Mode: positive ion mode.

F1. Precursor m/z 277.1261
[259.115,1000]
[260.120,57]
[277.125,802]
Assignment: Likely formula C10H22O7 ([M+Na]+, ion C10H22NaO7+). RT 0.6 min.
Assigned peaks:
- 259.115 C10H20NaO6+ (H2O lost)
- 277.125 C10H22NaO7+ (precursor)

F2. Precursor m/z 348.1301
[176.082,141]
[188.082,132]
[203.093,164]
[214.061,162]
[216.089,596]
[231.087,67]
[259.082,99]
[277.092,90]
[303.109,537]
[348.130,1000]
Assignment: Likely Kinetin Riboside, OCC1OC(n2cnc3c(NCc4ccco4)ncnc32)C(O)C1O or a close isomer (C15H17N5O5, [M+H]+). RT 0.4 min.
Assigned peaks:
- 176.082 C9H10N3O+
- 188.082 C10H10N3O+
- 203.093 C10H11N4O+
- 214.061 C11H8N3O2+
- 216.089 C10H10N5O+
- 231.087 C11H11N4O2+
- 259.082 C12H11N4O3+ (C3H7NO2 lost)
- 277.092 C12H13N4O4+ (C3H5NO lost)
- 303.109 C14H15N4O4+ (CH3NO lost)
- 348.130 C15H18N5O5+ (precursor)
Possible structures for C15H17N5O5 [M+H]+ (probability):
- Kinetin Riboside, OCC1OC(n2cnc3c(NCc4ccco4)ncnc32)C(O)C1O, p=47%
- CC#Cc1nc(N)c2c(C(N)=O)cn(C3OC(CO)C(O)C3O)c2n1, p=6%
- something else, p=47%

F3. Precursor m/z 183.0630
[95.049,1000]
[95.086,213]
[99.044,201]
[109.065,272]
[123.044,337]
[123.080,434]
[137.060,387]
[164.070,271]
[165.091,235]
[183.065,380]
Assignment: Tentative composition C7H12NaO4+. This ion alone may not settle the call. RT 0.5 min.

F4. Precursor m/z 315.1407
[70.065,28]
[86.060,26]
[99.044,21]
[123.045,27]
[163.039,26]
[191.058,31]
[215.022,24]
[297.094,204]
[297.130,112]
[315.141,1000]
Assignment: Mass differences fit H2O to 297.130. Fragments with one fitting formula: 123.045 C7H7O2+, 99.044 C5H7O2+, 86.060 C4H8NO+, 70.065 C4H8N+. RT 0.6 min.

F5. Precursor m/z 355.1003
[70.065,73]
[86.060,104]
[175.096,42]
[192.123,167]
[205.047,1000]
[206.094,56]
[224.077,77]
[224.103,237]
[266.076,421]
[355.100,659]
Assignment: Tentatively Leonuriside A, COc1cc(O)cc(OC)c1OC1OC(CO)C(O)C(O)C1O or a related isomer (C14H20O9, [M+Na]+). Class: Organooxygen compounds. This scan alone may not settle the call. RT 0.5 min.
Assigned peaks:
- 175.096 C8H15O4+
- 205.047 C9H10NaO4+
- 224.103 C12H16O4+•
- 266.076 C11H15NaO6+•
- 355.100 C14H20NaO9+ (precursor)
Possible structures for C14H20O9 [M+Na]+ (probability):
- Koaburaside, COc1cc(OC2OC(CO)C(O)C(O)C2O)cc(OC)c1O, p=9%
- Leonuriside A, COc1cc(O)cc(OC)c1OC1OC(CO)C(O)C(O)C1O, p=5%
- something else, p=86%

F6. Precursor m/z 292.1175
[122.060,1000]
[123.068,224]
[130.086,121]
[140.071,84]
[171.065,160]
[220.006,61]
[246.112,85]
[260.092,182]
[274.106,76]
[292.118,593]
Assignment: The ion is C15H18NO5+. This scan alone may not settle the call. RT 0.5 min.
Assigned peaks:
- 122.060 C7H8NO+
- 123.068 C7H9NO+•
- 130.086 C6H12NO2+
- 140.071 C7H10NO2+
- 171.065 C8H11O4+
- 246.112 C14H16NO3+ (CH2O2 lost)
- 260.092 C14H14NO4+ (CH4O lost)
- 292.118 C15H18NO5+ (precursor)

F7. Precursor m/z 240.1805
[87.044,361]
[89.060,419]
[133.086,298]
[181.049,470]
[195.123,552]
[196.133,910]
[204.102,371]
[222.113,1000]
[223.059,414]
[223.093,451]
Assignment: The ion is C10H26NO5+. This scan alone may not settle the call. RT 0.5 min.

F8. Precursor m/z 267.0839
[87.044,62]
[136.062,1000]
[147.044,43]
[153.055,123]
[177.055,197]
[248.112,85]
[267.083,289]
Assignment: The ion is C11H16NaO6+. This ion alone may not settle the call. Some main peaks are unassigned, so the spectrum may be mixed. RT 0.4 min.

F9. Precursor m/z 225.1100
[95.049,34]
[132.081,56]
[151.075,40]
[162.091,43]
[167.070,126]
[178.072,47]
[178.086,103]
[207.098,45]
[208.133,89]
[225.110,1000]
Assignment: Fragments with one fitting formula: 132.081 C9H10N+. RT 0.5 min.

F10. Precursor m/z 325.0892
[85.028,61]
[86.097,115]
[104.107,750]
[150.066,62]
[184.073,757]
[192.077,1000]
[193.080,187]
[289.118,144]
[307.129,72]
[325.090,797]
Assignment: Fragments with one fitting formula: 104.107 C5H14NO+, 86.097 C5H12N+, 85.028 C4H5O2+. Commonly read as 104.107 (choline), though other structures fit. RT 0.5 min.

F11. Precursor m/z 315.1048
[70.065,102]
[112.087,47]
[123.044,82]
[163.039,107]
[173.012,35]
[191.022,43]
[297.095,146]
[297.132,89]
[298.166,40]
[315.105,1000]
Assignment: Mass differences fit H2O to 297.095. Fragments with one fitting formula: 123.044 C7H7O2+, 112.087 C5H10N3+, 70.065 C4H8N+. Commonly read as 70.065 (proline immonium), though other structures fit. Formula candidates: C10H15N6O6+ 0.11. RT 0.5 min.

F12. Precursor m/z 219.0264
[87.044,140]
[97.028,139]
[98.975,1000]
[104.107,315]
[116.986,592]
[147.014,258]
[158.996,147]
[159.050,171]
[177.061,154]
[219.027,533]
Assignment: Fragments with one fitting formula: 97.028 C5H5O2+. RT 0.3 min.

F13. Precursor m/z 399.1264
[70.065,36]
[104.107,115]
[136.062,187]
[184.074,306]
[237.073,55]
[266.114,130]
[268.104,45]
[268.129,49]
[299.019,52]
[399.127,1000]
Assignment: Mass differences fit C6H10O5 to 237.073. Fragments with one fitting formula: 136.062 C5H6N5+, 104.107 C5H14NO+, 70.065 C4H8N+. Commonly read as 136.062 (protonated adenine), 104.107 (choline), though other structures fit. Formula candidates: C14H19N6O8+ 0.15. RT 0.4 min.

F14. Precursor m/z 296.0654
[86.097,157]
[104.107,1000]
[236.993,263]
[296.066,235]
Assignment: [M+K]+ of C8H20NO6P, probably Glycero-3-phosphocholine, C[N+](C)(C)CCOP(=O)([O-])OCC(O)CO. Class: Glycerophospholipids. RT 0.3 min.
Assigned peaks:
- 86.097 C5H12N+
- 104.107 C5H14NO+ choline
- 236.993 C5H11KO6P+ (piece *CCOP(=O)([O-])OCC(O)CO)
- 296.066 C8H20KNO6P+ (precursor)
Possible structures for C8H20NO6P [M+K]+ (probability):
- Glycero-3-phosphocholine, C[N+](C)(C)CCOP(=O)([O-])OCC(O)CO, p=87%
- something else, p=13%

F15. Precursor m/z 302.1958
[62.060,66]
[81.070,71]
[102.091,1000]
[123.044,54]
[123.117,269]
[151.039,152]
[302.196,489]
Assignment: Tentatively CC1(C)CC(OC(=O)CCC(=O)O)CC(C)(C)N1CCO (C15H27NO5, [M+H]+). RT 0.6 min.
Assigned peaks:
- 62.060 C2H8NO+
- 81.070 C6H9+
- 102.091 C5H12NO+
- 123.044 C7H7O2+
- 123.117 C9H15+
- 151.039 C8H7O3+
- 302.196 C15H28NO5+ (precursor)
Possible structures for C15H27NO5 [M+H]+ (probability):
- CC1(C)CC(OC(=O)CCC(=O)O)CC(C)(C)N1CCO, p=63%
- CC1(C)CC(O)CC(C)(C)N1CCOC(=O)CCC(=O)O, p=5%
- CCON1C(C)(C)CC(OC(=O)CCC(=O)O)CC1(C)C, p=4%
- CC(O)N1C(C)(C)CC(OC(=O)CCC(=O)O)CC1(C)C, p=3%
- something else, p=25%

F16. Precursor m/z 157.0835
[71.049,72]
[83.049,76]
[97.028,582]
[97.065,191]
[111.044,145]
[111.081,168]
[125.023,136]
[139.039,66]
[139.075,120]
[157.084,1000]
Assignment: Tentative composition C6H14NaO3+. This scan alone may not settle the call. RT 0.5 min.

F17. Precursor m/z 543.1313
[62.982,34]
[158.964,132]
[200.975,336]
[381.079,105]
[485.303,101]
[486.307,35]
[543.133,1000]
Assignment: The ion is C21H28NaO15+. This scan alone may not settle the call. RT 0.3 min.

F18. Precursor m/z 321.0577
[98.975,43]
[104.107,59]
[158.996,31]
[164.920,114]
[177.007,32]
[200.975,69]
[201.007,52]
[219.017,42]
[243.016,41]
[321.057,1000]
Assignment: Likely metal adduct ion. RT 0.3 min.

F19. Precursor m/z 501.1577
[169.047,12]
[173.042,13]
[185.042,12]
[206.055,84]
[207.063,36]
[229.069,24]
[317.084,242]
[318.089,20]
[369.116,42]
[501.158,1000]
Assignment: Tentatively COc1cc(OC)c(OC2OC(COC3OCC(O)(CO)C3O)C(O)C(O)C2O)c(OC)c1 or a related isomer (C20H30O13, [M+Na]+). Class: Organooxygen compounds. RT 0.5 min.
Assigned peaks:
- 169.047 C6H10NaO4+
- 173.042 C5H10NaO5+
- 185.042 C6H10NaO5+
- 206.055 C9H11NaO4+•
- 207.063 C9H12NaO4+
- 229.069 C8H14NaO6+
- 317.084 C11H18NaO9+
- 369.116 C15H22NaO9+
- 501.158 C20H30NaO13+ (precursor)

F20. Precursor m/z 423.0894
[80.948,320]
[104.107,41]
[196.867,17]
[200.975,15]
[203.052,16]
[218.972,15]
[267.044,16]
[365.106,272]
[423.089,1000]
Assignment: Likely inorganic or metal-containing ion. This scan alone may not settle the call. RT 0.3 min.

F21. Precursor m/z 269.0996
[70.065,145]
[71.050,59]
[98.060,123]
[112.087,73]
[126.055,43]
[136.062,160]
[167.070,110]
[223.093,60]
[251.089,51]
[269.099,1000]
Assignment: Mass differences fit H2O to 251.089, CH2O2 to 223.093. Fragments with one fitting formula: 136.062 C5H6N5+, 126.055 C6H8NO2+, 112.087 C5H10N3+, 98.060 C5H8NO+, 71.050 C4H7O+, 70.065 C4H8N+. Commonly read as 136.062 (protonated adenine), 70.065 (proline immonium), though other structures fit. Formula candidates: C9H13N6O4+ 0.11. RT 0.5 min.

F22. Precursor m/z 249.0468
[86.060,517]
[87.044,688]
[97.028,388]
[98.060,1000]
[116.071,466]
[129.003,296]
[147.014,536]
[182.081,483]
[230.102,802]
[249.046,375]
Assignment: Fragments with one fitting formula: 98.060 C5H8NO+, 97.028 C5H5O2+, 87.044 C4H7O2+, 86.060 C4H8NO+. RT 0.3 min.

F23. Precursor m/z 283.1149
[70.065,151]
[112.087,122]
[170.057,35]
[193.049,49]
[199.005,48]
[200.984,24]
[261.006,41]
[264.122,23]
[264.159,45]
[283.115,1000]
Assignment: Fragments with one fitting formula: 112.087 C5H10N3+, 70.065 C4H8N+. Commonly read as 70.065 (proline immonium), though other structures fit. Formula candidates: C10H15N6O4+ 0.11. RT 0.5 min.

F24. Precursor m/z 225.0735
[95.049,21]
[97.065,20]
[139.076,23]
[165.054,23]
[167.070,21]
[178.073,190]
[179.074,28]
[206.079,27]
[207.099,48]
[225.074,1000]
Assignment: The ion is C9H14NaO5+. This ion alone may not settle the call. RT 0.6 min.

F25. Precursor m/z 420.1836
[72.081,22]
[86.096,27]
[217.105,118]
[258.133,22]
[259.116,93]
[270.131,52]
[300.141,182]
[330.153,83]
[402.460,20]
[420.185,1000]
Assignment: Mass differences fit C8H13NO5 to 217.105. Formula candidates: C16H31NNaO10+ 0.50; C22H30NO5S+ 0.49. The first would be C16H31NO10 as [M+Na]+. If C16H31NNaO10+: fragment formulas: 330.153 C13H25NNaO7+, 270.131 C11H21NNaO5+, 259.116 C10H20NaO6+, 258.133 C12H20NO5+, 217.105 C8H18NaO5+, 86.096 C5H12N+, 72.081 C4H10N+. RT 0.5 min.

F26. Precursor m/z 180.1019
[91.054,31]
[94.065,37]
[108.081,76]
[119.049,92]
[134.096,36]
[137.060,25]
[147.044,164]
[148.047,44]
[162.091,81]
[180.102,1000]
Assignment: The ion is C10H14NO2+. RT 0.4 min.
Assigned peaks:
- 91.054 C7H7+ (C3H7NO2 lost)
- 94.065 C6H8N+ (C4H6O2 lost)
- 108.081 C7H10N+ (C3H4O2 lost)
- 119.049 C8H7O+ (C2H7NO lost)
- 134.096 C9H12N+ (CH2O2 lost)
- 137.060 C8H9O2+ (C2H5N lost)
- 162.091 C10H12NO+ (H2O lost)
- 180.102 C10H14NO2+ (precursor)
Possible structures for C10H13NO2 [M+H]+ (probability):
- CC(O)=C1CC(=O)C2=C1CCCN2, p=9%
- Maltoxazine, O=C1CCC2=C1N1CCCC1OC2, p=5%
- something else, p=86%

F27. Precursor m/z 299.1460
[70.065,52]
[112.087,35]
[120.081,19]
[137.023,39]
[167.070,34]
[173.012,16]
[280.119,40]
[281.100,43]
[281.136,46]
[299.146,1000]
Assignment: Mass differences fit H2O to 281.136. Fragments with one fitting formula: 120.081 C8H10N+, 112.087 C5H10N3+, 70.065 C4H8N+. Commonly read as 120.081 (phenylalanine immonium), 70.065 (proline immonium), though other structures fit. RT 0.5 min.

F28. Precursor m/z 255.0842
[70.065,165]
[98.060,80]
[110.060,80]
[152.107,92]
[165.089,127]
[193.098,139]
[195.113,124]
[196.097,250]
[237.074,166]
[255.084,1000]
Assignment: Mass differences fit H2O to 237.074. Fragments with one fitting formula: 110.060 C6H8NO+, 98.060 C5H8NO+, 70.065 C4H8N+. Commonly read as 70.065 (proline immonium), though other structures fit. RT 0.5 min.

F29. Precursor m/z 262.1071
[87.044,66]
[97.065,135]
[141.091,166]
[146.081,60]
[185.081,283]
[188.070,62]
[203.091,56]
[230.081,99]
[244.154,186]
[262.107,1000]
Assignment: Tentative composition C14H16NO4+. RT 0.5 min.
Assigned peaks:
- 87.044 C4H7O2+
- 97.065 C6H9O+
- 141.091 C8H13O2+
- 146.081 C6H12NO3+
- 185.081 C9H13O4+ (C5H3N lost)
- 188.070 C11H10NO2+ (C3H6O2 lost)
- 230.081 C13H12NO3+ (CH4O lost)
- 262.107 C14H16NO4+ (precursor)

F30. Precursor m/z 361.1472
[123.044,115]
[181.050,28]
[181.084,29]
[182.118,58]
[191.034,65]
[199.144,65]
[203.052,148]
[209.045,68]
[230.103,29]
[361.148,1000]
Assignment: Mass differences fit C6H12O6 to 181.084. Fragments with one fitting formula: 123.044 C7H7O2+. RT 0.5 min.

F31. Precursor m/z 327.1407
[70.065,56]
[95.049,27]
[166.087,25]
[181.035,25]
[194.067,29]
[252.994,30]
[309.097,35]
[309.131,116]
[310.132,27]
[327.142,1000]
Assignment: Mass differences fit H2O to 309.131. Fragments with one fitting formula: 95.049 C6H7O+, 70.065 C4H8N+. Commonly read as 70.065 (proline immonium), though other structures fit. RT 0.6 min.

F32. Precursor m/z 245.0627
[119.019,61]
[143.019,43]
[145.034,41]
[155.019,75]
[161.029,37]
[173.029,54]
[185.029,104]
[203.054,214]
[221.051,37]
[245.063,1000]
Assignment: Mass differences fit C2H2O to 203.054. RT 0.3 min.

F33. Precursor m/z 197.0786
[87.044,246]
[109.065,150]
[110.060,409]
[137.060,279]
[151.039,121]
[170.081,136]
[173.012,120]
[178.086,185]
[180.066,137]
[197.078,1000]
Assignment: The ion is C8H14NaO4+. This ion alone may not settle the call. RT 0.4 min.

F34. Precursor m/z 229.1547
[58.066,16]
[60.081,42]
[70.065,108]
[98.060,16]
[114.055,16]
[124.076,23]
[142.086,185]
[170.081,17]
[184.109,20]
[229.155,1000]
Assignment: Tentatively Tmap, CC(C(=O)N1CCCC1C(=O)[O-])[N+](C)(C)C (C11H21N2O3, [M]+). Class: Carboxylic acids and derivatives. RT 0.3 min.
Assigned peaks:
- 58.066 C3H8N+
- 60.081 C3H10N+
- 70.065 C4H8N+
- 98.060 C5H8NO+
- 114.055 C5H8NO2+
- 124.076 C7H10NO+
- 142.086 C7H12NO2+ (C4H9NO lost)
- 170.081 C8H12NO3+ (C3H9N lost)
- 229.155 C11H21N2O3+ (precursor)
Possible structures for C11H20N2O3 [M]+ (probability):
- Tmap, CC(C(=O)N1CCCC1C(=O)[O-])[N+](C)(C)C, p=70%
- something else, p=30%

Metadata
MS platform: Q Exactive
Method: C18 RP-UHPLC Q Exactive positive
Run type: blank
Study: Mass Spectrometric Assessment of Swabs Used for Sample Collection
Tags: Swab, metabolomics, GNPS, feces
Accession: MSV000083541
